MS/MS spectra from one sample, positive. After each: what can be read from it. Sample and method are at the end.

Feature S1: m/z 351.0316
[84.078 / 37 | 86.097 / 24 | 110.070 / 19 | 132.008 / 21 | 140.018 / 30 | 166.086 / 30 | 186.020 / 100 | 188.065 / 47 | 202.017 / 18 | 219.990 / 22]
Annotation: Small ions: 110.070 C5H8N3+. Often a marker: 110.070 (histidine immonium); isomers are possible. Elutes at 1.2 min.

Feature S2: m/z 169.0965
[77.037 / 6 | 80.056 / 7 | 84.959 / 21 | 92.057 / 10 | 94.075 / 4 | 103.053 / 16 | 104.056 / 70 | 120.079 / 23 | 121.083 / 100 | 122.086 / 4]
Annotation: Tentative composition C8H13N2O2+. Much of the strong signal is not assigned to this ion. Elutes at 1.2 min.

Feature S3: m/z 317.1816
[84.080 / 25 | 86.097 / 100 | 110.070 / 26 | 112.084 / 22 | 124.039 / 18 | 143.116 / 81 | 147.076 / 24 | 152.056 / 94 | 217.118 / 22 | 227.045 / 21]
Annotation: C13H25N4O5+; most likely C13H24N4O5 as [M+H]+. No structure assigned. This scan alone may not settle the call. Confidence 0.86. Elutes at 1.2 min.
Peak assignments: 217.118 C12H15N3O+•; 147.076 C5H11N2O3+; 143.116 C7H15N2O+; 124.039 C6H6NO2+; 110.070 C5H8N3+; 86.097 C5H12N+; 84.080 C5H10N+
Structure candidates for C13H24N4O5 [M+H]+, most likely first: Gly-Leu-Gln, CC(C)CC(NC(=O)CN)C(=O)NC(CCC(N)=O)C(=O)O: 14%; Gly-Ile-Gln, CCC(C)C(NC(=O)CN)C(=O)NC(CCC(N)=O)C(=O)O: 10%; none of these: 76%

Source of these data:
Mass spectrometer: maXis
Sample metadata: extract: methanol; medium: fecal culture medium with bile salts; method: polar C18 reverse phase, positive ESI, maXis Q-ToF; strain: Parabacteroides merdae CL09T00C40; run type: medium control; time: 72 h anaerobic incubation
Dataset: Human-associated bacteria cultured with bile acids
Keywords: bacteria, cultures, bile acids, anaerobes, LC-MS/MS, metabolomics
